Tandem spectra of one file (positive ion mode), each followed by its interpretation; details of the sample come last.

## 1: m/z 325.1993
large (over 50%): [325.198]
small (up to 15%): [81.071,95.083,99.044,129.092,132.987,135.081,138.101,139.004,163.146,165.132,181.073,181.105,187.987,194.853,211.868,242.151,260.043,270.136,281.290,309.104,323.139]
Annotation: Best ion formula, uncertain: C16H30NaO5+. A better scan would help confirm this. RT 403 s.

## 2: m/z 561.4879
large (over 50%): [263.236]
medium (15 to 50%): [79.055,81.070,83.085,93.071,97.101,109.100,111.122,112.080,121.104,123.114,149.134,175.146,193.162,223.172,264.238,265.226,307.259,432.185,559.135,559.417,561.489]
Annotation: Best ion formula, uncertain: C36H65O4+. Some main peaks are unassigned, so the spectrum may be mixed. RT 411 s.

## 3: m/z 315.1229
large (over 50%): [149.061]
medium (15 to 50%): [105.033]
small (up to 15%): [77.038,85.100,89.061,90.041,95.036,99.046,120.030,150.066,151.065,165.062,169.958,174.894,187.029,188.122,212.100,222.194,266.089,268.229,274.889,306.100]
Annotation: Composition C18H19O5+; not identified further. A better scan would help confirm this. Some main peaks are unassigned, so the spectrum may be mixed. RT 407 s.

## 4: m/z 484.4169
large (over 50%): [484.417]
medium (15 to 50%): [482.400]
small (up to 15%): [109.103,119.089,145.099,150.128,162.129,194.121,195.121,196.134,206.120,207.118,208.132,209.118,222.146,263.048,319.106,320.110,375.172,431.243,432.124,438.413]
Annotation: Best ion formula, uncertain: C32H54NO2+. RT 408 s.

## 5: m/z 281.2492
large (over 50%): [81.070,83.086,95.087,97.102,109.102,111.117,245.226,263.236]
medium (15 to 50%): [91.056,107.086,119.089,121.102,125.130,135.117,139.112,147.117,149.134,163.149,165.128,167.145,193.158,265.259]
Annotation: C18H33O2+; most likely C18H32O2 as [M+H]+. No structure assigned. Likely class: Fatty Acyls. RT 410 s.
Annotated peaks: m/z 263.236 C18H31O+ (H2O lost) | m/z 245.226 C18H29+ (2 H2O lost) | m/z 193.158 C13H21O+ (C5H12O lost) | m/z 165.128 C11H17O+ | m/z 163.149 C12H19+ | m/z 147.117 C11H15+ | m/z 139.112 C9H15O+ | m/z 135.117 C10H15+ | m/z 121.102 C9H13+ | m/z 111.117 C8H15+ | m/z 109.102 C8H13+ | m/z 107.086 C8H11+ | m/z 97.102 C7H13+ | m/z 95.087 C7H11+ | m/z 83.086 C6H11+ | m/z 81.070 C6H9+

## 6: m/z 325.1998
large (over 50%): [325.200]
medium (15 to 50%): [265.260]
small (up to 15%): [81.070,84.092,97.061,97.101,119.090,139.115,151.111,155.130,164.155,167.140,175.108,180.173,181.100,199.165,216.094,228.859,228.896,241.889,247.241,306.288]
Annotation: Best ion formula, uncertain: C16H30NaO5+. A better scan would help confirm this. RT 410 s.

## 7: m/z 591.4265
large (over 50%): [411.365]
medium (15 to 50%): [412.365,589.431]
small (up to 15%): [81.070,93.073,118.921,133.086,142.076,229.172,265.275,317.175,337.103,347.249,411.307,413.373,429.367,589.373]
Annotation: Best ion formula, uncertain: C35H59O7+. RT 404 s.
Annotated peaks: m/z 411.365 C29H47O+ | m/z 317.175 C19H25O4+ | m/z 81.070 C6H9+

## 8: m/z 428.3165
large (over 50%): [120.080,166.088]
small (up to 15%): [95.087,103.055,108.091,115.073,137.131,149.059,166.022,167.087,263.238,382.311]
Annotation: C27H42NO3+; most likely C27H41NO3 as [M+H]+. No structure assigned. Likely class: Carboxylic acids and derivatives. A better scan would help confirm this. RT 411 s.
Annotated peaks: m/z 382.311 C26H40NO+ (CH2O2 lost) | m/z 263.238 C18H31O+ | m/z 167.087 C13H11+ | m/z 149.059 C9H9O2+ | m/z 120.080 C8H10N+ | m/z 103.055 C8H7+ | m/z 95.087 C7H11+

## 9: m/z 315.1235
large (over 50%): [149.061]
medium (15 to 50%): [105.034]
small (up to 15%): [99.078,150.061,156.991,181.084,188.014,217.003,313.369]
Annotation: C18H19O5+; most likely C18H18O5 as [M+H]+. No structure assigned. A better scan would help confirm this. RT 409 s.
Annotated peaks: m/z 149.061 C9H9O2+ | m/z 105.034 C7H5O+
Possible structures for C18H18O5 [M+H]+ (probability): Diethylene glycol dibenzoate, O=C(OCCOCCOC(=O)c1ccccc1)c1ccccc1, p=0.26 | other, p=0.74

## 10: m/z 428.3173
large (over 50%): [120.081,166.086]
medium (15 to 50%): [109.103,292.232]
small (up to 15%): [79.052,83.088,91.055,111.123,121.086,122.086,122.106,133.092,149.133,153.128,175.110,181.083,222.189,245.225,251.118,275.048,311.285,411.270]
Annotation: Likely the lipid FA 18:2 amide of phenylalanine (C27H41NO3, [M+H]+). RT 412 s.
Annotated peaks: m/z 245.225 C18H29+ | m/z 166.086 C9H12NO2+ | m/z 153.128 C10H17O+ | m/z 149.133 C11H17+ | m/z 120.081 C8H10N+ | m/z 91.055 C7H7+

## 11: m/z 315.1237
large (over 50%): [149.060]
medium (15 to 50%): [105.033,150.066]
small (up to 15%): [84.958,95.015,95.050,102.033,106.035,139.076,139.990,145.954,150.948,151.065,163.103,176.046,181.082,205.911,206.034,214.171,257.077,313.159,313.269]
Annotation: C18H19O5+; most likely C18H18O5 as [M+H]+. No structure assigned. RT 408 s.
Annotated peaks: m/z 149.060 C9H9O2+ | m/z 139.076 C8H11O2+ | m/z 105.033 C7H5O+ | m/z 95.050 C6H7O+
Possible structures for C18H18O5 [M+H]+ (probability): Diethylene glycol dibenzoate, O=C(OCCOCCOC(=O)c1ccccc1)c1ccccc1, p=0.32 | other, p=0.68

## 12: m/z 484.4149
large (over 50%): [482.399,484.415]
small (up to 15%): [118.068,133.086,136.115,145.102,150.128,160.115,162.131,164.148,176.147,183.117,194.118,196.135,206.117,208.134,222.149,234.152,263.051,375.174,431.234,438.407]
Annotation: Best ion formula, uncertain: C32H54NO2+. A better scan would help confirm this. RT 406 s.

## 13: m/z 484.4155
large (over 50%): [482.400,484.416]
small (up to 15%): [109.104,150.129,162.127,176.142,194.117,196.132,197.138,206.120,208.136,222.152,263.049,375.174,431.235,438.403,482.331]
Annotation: Best ion formula, uncertain: C32H54NO2+. A better scan would help confirm this. RT 407 s.

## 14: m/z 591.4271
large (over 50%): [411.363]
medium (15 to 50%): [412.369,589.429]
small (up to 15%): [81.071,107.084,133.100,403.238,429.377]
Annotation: C35H59O7+; most likely C35H58O7 as [M+H]+. No structure assigned. RT 403 s.
Annotated peaks: m/z 412.369 C29H48O+• | m/z 411.363 C29H47O+ | m/z 81.071 C6H9+
Possible structures for C35H58O7 [M+H]+ (probability): CCC(CCC(C)C1CCC2C3C(=O)C=C4CC(OC5OC(CO)C(O)C(O)C5O)CCC4(C)C3CCC12C)C(C)C, p=0.47 | other, p=0.53

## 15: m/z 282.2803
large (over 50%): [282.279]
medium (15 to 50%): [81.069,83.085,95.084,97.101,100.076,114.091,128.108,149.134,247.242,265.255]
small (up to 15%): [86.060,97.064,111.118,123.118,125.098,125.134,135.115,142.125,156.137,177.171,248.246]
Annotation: C18H36NO+; most likely C18H35NO as [M+H]+. No structure assigned. Likely class: Fatty Acyls. RT 403 s.
Annotated peaks: m/z 282.279 C18H36NO+ (precursor) | m/z 247.242 C18H31+ (H2O + NH3 lost) | m/z 149.134 C11H17+ | m/z 128.108 C7H14NO+ | m/z 123.118 C9H15+ | m/z 114.091 C6H12NO+ | m/z 100.076 C5H10NO+ | m/z 97.101 C7H13+ | m/z 97.064 C6H9O+ | m/z 86.060 C4H8NO+ | m/z 83.085 C6H11+ | m/z 81.069 C6H9+

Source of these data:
Organism: Homo sapiens
Instrument: maXis
Study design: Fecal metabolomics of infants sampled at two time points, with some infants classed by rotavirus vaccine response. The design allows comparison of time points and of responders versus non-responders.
This injection: material: stool; recent antibiotic use: <1 month; extract: ethanol extraction
Project: CMI - UVA Fecal Metabolomics 10.11.2018
Tags: CMI, GNPS, Fecal, Metabolomics
